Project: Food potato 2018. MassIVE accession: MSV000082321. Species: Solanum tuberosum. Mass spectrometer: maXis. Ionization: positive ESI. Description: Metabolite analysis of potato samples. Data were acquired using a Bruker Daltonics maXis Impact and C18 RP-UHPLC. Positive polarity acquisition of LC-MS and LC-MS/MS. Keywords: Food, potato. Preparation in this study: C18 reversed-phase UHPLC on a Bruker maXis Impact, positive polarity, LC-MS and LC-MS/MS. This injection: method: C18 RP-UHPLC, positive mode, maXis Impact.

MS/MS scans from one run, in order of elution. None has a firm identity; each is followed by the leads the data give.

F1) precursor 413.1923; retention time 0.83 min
84.0475 <31>  84.0812 <64> [C5H10N+]  86.0993 <34>  116.0704 <57> [C5H10NO2+]  117.0341 <46> [C8H5O+]  129.1021 <363>  135.0432 <29>  145.0294 <34>  150.0916 <69> [C9H12NO+]  151.0927 <34>  157.1317 <47>  163.0385 <999> [C9H7O3+]  164.0428 <104>  167.1167 <107> [C9H15N2O+]  168.1184 <32>  180.1056 <32>  186.1238 <46>  193.1334 <39>  196.0576 <59>  197.1283 <55> [C10H17N2O2+]  198.1111 <53> [C10H16NO3+]  199.1031 <33>  213.0863 <30>  217.0834 <36>  234.1096 <71>  251.1105 <51>  268.1441 <28>  269.1250 <35>  328.1982 <71>  329.1505 <202> [C18H21N2O4+ (loss of CH8O4)]  345.2274 <41>  359.1601 <61> [C19H23N2O5+ (loss of 3 H2O)]  363.1964 <46>  366.1404 <30>  384.1458 <50>  401.1786 <61>
ID: Likely formula C19H28N2O8 ([M+H]+, ion C19H29N2O8+). This scan alone may not settle the call. (p = 0.80).
Chance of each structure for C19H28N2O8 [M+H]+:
- O=C(C=Cc1ccc(O)c(O)c1)NCCCCNCC(=O)C(O)C(O)C(O)CO (in silico) (0.12)
- other (0.88)

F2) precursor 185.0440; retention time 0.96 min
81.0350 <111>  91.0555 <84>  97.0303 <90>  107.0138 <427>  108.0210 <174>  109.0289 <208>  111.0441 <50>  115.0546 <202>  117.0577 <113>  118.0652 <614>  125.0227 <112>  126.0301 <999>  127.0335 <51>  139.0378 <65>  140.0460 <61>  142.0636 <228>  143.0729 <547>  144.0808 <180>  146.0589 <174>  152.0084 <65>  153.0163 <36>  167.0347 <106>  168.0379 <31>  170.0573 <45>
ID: [M+H]+ of C8H8O5; a weak lead is 3-O-methylgallic acid, COc1cc(C(=O)O)cc(O)c1O or something close to it.

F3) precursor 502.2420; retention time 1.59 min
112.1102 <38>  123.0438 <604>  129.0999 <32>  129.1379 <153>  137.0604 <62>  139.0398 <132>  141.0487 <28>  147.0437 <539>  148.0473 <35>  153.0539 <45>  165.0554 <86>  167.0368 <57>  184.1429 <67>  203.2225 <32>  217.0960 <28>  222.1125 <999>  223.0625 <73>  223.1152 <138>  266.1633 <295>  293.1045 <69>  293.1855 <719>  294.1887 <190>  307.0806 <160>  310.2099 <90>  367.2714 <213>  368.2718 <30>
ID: Fragments with one fitting formula: 139.0398 C7H7O3+, 137.0604 C8H9O2+, 129.1379 C7H17N2+. No confident formula. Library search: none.

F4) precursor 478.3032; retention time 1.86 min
84.0809 <144> [C5H10N+]  86.0970 <118> [C5H12N+]  120.0810 <351>  121.0833 <77>  129.1019 <504>  130.0848 <54>  147.0435 <100> [C9H7O2+]  199.1126 <78> [C14H15O+]  201.0213 <73>  201.1221 <276>  218.1495 <435> [C9H20N3O3+]  233.1639 <223> [C14H21N2O+]  234.1688 <57>  261.1620 <69> [C20H21+]  272.0930 <154>  273.0923 <55>  318.0979 <999>  319.0978 <112>  478.2995 <115> [precursor]
ID: Likely formula C24H39N5O5 ([M+H]+, ion C24H40N5O5+). Class: Polypeptides. (p = 0.95).
Chance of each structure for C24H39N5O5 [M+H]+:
- CCC(C)C(NC(=O)C(N)Cc1ccccc1)C(=O)NC(CCCCN)C(=O)NC(C)C(=O)O (in silico) (0.13)
- CC(C)CC(NC(=O)C(N)Cc1ccccc1)C(=O)NC(CCCCN)C(=O)NC(C)C(=O)O (in silico) (0.07)
- other (0.80)

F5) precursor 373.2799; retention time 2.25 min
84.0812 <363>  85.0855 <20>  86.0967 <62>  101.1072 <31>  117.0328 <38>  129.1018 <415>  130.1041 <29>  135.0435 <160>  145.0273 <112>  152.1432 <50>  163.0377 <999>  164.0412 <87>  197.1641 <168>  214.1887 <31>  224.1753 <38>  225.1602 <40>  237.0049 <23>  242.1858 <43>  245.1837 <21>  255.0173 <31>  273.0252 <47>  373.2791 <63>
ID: Likely formula C18H36N4O4 ([M+H]+, ion C18H37N4O4+).

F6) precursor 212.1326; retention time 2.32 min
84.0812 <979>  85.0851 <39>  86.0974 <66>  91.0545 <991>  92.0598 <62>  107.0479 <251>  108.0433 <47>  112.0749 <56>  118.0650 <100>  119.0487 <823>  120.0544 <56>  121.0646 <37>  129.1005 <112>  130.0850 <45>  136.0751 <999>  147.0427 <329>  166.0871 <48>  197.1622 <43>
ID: No confident formula. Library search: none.

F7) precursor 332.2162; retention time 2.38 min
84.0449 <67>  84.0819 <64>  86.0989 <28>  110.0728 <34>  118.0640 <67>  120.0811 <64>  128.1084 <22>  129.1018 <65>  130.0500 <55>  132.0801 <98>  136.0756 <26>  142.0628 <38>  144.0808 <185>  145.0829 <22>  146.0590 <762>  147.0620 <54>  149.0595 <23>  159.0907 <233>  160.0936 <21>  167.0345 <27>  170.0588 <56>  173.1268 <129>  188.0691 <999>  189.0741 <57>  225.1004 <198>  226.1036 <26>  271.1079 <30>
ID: Tentative composition C15H30N3O5+.

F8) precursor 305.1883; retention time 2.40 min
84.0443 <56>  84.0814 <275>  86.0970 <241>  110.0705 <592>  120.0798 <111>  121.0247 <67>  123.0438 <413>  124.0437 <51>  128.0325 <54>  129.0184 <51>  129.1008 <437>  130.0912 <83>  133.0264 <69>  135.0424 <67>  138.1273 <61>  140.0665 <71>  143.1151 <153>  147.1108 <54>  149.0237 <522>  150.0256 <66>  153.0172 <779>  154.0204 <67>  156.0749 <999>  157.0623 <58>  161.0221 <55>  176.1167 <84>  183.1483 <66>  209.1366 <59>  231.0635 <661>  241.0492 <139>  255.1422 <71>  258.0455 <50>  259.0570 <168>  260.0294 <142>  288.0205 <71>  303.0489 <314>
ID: Fragments with one fitting formula: 138.1273 C9H16N+, 86.0970 C5H12N+, 84.0814 C5H10N+, 84.0443 C4H6NO+. No confident formula. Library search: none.

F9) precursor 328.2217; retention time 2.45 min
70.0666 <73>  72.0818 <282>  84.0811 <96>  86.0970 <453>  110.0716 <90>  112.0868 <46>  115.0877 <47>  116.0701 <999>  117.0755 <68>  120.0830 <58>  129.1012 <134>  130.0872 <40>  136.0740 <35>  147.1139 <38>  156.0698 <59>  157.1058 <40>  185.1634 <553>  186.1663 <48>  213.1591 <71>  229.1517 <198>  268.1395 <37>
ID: Fragments with one fitting formula: 116.0701 C5H10NO2+, 86.0970 C5H12N+, 84.0811 C5H10N+. No confident formula. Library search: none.

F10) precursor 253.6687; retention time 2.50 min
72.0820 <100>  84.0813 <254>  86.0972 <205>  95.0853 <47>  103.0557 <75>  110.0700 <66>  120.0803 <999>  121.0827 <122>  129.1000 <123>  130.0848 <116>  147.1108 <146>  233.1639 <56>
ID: No confident formula. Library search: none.

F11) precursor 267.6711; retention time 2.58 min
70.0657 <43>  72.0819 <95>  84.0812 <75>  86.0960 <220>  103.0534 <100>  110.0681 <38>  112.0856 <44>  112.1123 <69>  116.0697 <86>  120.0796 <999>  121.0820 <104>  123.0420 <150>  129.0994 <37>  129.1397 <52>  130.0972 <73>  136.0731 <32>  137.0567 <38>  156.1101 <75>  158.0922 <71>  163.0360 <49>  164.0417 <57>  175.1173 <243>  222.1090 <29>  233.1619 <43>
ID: No confident formula. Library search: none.

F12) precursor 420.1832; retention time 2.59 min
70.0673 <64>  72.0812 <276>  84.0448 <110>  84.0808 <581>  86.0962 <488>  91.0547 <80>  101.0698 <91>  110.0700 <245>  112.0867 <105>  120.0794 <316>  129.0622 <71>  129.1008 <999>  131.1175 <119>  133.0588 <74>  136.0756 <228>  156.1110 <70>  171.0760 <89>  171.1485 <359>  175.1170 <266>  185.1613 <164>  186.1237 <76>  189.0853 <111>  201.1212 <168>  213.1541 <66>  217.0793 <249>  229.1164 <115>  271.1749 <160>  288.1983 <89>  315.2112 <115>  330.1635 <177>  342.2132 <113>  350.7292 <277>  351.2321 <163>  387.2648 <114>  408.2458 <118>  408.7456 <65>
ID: Fragments with one fitting formula: 171.0760 C7H11N2O3+, 91.0547 C7H7+, 86.0962 C5H12N+, 84.0808 C5H10N+, 84.0448 C4H6NO+, 72.0812 C4H10N+. No confident formula. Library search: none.

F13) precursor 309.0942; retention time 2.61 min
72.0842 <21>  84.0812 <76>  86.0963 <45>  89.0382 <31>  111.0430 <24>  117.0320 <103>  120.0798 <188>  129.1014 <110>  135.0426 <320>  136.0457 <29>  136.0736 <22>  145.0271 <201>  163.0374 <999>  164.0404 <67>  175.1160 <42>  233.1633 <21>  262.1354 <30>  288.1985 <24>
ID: Losses from the precursor: C6H10O4 to 163.0374. Fragments with one fitting formula: 84.0812 C5H10N+. No confident formula. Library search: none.

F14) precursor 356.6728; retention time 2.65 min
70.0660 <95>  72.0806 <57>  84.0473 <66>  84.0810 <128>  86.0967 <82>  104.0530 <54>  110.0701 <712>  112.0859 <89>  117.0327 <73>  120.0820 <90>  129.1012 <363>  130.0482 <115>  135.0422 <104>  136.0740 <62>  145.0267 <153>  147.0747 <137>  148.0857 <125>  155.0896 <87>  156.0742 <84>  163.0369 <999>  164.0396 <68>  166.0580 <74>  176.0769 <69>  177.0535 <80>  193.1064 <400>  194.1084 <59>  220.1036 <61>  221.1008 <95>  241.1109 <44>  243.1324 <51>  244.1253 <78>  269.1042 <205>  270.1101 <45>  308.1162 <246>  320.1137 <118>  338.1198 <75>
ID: Fragments with one fitting formula: 86.0967 C5H12N+, 84.0810 C5H10N+, 72.0806 C4H10N+, 70.0660 C4H8N+. No confident formula. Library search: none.

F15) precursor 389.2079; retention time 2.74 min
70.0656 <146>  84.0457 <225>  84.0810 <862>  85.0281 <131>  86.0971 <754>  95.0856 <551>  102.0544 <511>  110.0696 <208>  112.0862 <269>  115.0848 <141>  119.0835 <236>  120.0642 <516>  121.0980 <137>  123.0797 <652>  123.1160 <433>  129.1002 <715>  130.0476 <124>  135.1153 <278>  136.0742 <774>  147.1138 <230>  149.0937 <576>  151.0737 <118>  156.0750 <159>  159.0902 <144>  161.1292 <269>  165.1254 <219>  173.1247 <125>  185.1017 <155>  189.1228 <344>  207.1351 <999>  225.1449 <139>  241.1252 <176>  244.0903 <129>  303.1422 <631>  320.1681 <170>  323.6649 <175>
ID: Fragments with one fitting formula: 123.1160 C9H15+, 112.0862 C5H10N3+, 102.0544 C4H8NO2+, 95.0856 C7H11+, 86.0971 C5H12N+, 85.0281 C4H5O2+, 84.0810 C5H10N+, 70.0656 C4H8N+. No confident formula. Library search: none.

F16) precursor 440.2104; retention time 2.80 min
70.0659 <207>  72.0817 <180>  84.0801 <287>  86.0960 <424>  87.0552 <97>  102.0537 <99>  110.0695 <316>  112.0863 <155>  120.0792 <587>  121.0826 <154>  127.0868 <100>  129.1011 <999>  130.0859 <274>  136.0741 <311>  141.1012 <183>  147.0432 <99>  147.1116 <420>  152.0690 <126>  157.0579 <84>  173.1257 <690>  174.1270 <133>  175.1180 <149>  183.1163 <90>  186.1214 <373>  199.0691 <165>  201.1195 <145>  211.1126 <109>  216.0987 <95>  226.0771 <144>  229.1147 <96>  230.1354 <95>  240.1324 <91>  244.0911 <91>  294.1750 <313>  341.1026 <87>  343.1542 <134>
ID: Fragments with one fitting formula: 147.1116 C6H15N2O2+, 127.0868 C6H11N2O+, 112.0863 C5H10N3+, 87.0552 C3H7N2O+, 86.0960 C5H12N+, 84.0801 C5H10N+, 72.0817 C4H10N+, 70.0659 C4H8N+. No confident formula. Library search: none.
